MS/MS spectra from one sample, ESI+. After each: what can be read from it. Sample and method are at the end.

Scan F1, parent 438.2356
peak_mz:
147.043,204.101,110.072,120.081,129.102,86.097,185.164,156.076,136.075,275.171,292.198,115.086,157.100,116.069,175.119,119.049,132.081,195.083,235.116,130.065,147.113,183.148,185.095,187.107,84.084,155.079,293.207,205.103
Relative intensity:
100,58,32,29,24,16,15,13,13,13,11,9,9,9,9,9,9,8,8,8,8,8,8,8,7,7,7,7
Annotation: Tentatively Dicoumaroyl Spermidine, O=C(C=Cc1ccc(O)cc1)NCCCCNCCCNC(=O)C=Cc1ccc(O)cc1 (C25H31N3O4, [M+H]+). Retention 3.7 min.
Candidates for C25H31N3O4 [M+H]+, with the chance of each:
- Dicoumaroyl Spermidine, O=C(C=Cc1ccc(O)cc1)NCCCCNCCCNC(=O)C=Cc1ccc(O)cc1: 0.54
- O=C1CC(c2ccc(O)cc2)NCCCN(C(=O)C=Cc2ccc(O)cc2)CCCCN1: 0.14
- other: 0.32

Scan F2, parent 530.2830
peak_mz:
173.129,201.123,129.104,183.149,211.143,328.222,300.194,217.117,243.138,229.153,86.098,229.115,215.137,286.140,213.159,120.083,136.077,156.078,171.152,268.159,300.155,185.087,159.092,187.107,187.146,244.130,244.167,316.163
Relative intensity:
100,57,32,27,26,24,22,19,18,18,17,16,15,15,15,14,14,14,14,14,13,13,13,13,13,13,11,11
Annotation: Tentative composition C28H40N3O7+. This ion alone may not settle the call. Retention 3.7 min.

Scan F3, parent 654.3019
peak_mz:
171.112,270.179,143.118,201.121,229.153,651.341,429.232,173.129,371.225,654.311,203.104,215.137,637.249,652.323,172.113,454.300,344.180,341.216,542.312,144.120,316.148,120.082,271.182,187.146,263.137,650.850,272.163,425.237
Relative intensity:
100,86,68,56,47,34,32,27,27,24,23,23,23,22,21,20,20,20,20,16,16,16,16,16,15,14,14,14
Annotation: Low-mass fragments fit 143.118 C7H15N2O+. Retention 3.8 min.

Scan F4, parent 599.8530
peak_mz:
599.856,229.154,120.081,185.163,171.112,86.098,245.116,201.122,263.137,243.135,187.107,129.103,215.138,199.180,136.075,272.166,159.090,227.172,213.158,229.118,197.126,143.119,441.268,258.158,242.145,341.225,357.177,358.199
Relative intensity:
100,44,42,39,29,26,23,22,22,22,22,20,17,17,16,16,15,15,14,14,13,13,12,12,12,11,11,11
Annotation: Low-mass fragments fit 120.081 C8H10N+. Commonly read as 120.081 (phenylalanine immonium), though other structures fit. Retention 3.8 min.

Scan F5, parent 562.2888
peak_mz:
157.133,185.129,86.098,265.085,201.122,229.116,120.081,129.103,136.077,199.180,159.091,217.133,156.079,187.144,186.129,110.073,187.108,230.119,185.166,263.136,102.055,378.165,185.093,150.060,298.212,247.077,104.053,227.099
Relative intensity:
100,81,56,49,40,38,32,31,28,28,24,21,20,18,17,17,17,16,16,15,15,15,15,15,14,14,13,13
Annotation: Low-mass fragments fit 159.091 C10H11N2+, 120.081 C8H10N+, 102.055 C4H8NO2+. Commonly read as 159.091 (tryptophan immonium), 120.081 (phenylalanine immonium), though other structures fit. Retention 3.8 min.

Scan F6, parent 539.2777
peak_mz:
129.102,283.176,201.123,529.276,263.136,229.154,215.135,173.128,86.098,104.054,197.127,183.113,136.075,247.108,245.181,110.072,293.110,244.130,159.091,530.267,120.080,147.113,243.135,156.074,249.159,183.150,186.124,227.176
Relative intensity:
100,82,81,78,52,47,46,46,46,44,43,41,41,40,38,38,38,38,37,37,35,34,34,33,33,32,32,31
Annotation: Low-mass fragments fit 159.091 C10H11N2+. Commonly read as 159.091 (tryptophan immonium), though other structures fit. Retention 3.8 min.

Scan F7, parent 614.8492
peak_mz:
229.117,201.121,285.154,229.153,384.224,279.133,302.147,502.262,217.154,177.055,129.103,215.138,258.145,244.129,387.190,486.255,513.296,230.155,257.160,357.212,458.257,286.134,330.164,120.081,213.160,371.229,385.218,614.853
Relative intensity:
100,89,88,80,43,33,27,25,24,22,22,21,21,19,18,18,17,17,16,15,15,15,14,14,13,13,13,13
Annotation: Low-mass fragments fit 120.081 C8H10N+. Retention 3.8 min.

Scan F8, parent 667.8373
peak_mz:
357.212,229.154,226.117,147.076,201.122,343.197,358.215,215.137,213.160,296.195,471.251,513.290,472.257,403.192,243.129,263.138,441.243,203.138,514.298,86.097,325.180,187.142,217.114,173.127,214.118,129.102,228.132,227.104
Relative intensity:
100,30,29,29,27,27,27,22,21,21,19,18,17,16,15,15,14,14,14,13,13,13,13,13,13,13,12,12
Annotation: Low-mass fragments fit 147.076 C5H11N2O3+, 86.097 C5H12N+. Retention 3.8 min.

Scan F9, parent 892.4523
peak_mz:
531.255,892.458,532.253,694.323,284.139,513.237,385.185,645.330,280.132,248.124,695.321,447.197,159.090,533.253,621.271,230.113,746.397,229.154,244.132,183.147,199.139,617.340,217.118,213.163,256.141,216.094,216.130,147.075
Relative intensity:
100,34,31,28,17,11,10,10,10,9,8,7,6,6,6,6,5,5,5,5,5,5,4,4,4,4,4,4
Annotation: Likely CC(C)C(N)C(=O)NC(C(=O)NC(Cc1ccc(O)cc1)C(=O)N1CCCC1C(=O)NC(Cc1c[nH]c2ccccc12)C(=O)NC(C(=O)NC(CCC(N)=O)C(=O)O)C(C)O)C(C)C or a close isomer (C44H61N9O11, [M+H]+). Class: Polypeptides. Retention 3.9 min.
Candidates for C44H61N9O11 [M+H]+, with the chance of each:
- CC(C)C(N)C(=O)NC(C(=O)NC(Cc1ccc(O)cc1)C(=O)N1CCCC1C(=O)NC(Cc1c[nH]c2ccccc12)C(=O)NC(C(=O)NC(CCC(N)=O)C(=O)O)C(C)O)C(C)C: 0.74
- other: 0.26

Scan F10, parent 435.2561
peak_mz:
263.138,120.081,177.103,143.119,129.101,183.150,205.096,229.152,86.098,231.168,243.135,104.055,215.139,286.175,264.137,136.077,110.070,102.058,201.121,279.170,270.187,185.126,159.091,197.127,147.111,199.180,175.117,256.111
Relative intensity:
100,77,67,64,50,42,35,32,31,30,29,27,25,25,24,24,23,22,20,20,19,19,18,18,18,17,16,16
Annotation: Low-mass fragments fit 120.081 C8H10N+. Commonly read as 120.081 (phenylalanine immonium), though other structures fit. Retention 3.9 min.

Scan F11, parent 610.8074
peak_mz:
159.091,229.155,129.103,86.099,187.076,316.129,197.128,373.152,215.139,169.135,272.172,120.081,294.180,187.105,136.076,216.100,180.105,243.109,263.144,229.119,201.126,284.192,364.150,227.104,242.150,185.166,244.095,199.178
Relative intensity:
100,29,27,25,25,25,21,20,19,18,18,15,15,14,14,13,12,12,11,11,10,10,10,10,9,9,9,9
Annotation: Low-mass fragments fit 159.091 C10H11N2+, 136.076 C8H10NO+, 120.081 C8H10N+. Commonly read as 159.091 (tryptophan immonium), though other structures fit. Retention 4.0 min.

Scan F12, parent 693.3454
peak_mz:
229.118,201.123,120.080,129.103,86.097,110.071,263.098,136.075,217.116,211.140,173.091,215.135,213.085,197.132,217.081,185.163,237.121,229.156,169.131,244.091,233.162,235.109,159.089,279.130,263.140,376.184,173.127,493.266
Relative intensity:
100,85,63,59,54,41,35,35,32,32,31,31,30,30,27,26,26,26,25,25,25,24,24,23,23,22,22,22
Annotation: Low-mass fragments fit 120.080 C8H10N+, 110.071 C5H8N3+. Commonly read as 120.080 (phenylalanine immonium), 110.071 (histidine immonium), though other structures fit. Retention 4.0 min.

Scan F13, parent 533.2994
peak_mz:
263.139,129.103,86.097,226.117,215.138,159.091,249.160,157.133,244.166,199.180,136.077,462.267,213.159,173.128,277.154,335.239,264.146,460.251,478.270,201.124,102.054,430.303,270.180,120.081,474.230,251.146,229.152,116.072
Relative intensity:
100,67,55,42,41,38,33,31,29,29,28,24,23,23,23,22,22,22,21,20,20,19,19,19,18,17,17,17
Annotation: Neutral losses: C3H9N to 474.230. Low-mass fragments fit 159.091 C10H11N2+, 120.081 C8H10N+, 102.054 C4H8NO2+. Commonly read as 159.091 (tryptophan immonium), 120.081 (phenylalanine immonium), though other structures fit. Retention 4.0 min.

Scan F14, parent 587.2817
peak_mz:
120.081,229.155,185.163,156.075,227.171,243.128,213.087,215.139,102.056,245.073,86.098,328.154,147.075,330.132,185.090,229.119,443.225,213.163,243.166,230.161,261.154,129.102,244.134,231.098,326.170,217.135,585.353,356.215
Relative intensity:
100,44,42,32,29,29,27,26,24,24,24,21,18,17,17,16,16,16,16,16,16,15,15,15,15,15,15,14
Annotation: Low-mass fragments fit 120.081 C8H10N+. Commonly read as 120.081 (phenylalanine immonium), though other structures fit. Retention 4.1 min.

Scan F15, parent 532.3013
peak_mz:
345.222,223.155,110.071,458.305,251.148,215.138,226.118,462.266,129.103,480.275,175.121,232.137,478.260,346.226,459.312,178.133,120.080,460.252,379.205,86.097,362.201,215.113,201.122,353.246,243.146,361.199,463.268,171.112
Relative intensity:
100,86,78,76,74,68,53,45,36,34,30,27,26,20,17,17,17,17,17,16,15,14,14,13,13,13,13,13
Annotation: Neutral losses: C2H2O3 to 458.305. Low-mass fragments fit 110.071 C5H8N3+, 86.097 C5H12N+. Commonly read as 110.071 (histidine immonium), 86.097 (leucine or isoleucine immonium), though other structures fit. Retention 4.1 min.

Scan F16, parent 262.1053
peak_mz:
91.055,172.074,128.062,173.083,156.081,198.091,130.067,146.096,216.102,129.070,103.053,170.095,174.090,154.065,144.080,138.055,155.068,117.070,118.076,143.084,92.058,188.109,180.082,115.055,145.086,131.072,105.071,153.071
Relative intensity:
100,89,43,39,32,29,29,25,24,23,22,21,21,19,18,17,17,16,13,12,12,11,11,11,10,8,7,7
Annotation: Neutral losses: CH2O2 to 216.102, CH2O2 + H2O to 198.091. The ion is C14H16NO4+. A better scan would help confirm this. Retention 4.1 min.

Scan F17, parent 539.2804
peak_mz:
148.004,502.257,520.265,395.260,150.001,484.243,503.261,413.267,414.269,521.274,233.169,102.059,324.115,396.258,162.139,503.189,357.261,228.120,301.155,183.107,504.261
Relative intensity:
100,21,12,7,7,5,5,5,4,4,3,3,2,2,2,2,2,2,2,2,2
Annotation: The ion is C26H45NNaO7S+. The selected precursor is its M+1 isotope peak. Retention 4.3 min.

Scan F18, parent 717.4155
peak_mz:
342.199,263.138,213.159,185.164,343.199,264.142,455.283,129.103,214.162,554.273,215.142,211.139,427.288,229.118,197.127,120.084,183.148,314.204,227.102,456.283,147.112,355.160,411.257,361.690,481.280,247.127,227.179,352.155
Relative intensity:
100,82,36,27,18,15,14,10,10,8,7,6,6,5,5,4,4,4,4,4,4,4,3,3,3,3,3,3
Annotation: Likely formula C36H56N6O9 ([M+H]+, ion C36H57N6O9+). Retention 4.4 min.

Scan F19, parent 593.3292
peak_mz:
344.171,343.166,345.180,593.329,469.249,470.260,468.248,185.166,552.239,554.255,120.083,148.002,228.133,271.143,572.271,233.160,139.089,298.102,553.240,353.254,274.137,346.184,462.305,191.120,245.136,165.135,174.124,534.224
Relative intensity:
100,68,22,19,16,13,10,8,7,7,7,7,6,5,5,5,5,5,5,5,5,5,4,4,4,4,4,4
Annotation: Likely formula C33H44N4O6 ([M+H]+, ion C33H45N4O6+). A better scan would help confirm this. Retention 4.5 min.
Candidates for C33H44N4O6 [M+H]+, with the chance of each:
- Urobilinogen, CCC1=C(C)C(Cc2[nH]c(Cc3[nH]c(CC4NC(=O)C(C)=C4CC)c(C)c3CCC(=O)O)c(CCC(=O)O)c2C)NC1=O: 0.37
- CCC1=C(C)C(CC2=C(C)C(CCC(=O)O)C(=Cc3[nH]c(C=C4N=C(O)C(C)C4CC)c(C)c3CCC(=O)O)N2)NC1=O: 0.04
- other: 0.59

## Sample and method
Source: Mus musculus
MS platform: maXis 4G
Study design: Mice were gavaged with vehicle or bile acids (glycocholic, taurocholic, a mix of novel phenylalanocholic, leucocholic and tyrosocholic acids, and PLT). Feces, blood and gut and liver tissues were sampled to follow bile acid metabolism and distribution.
Preparation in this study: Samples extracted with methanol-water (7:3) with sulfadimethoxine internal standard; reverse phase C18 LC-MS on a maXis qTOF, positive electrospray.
Treatment: vehicle
Extract: methanol-water (7:3)
Material: duodenum
Project: Bile acids gavage experiment
Accession: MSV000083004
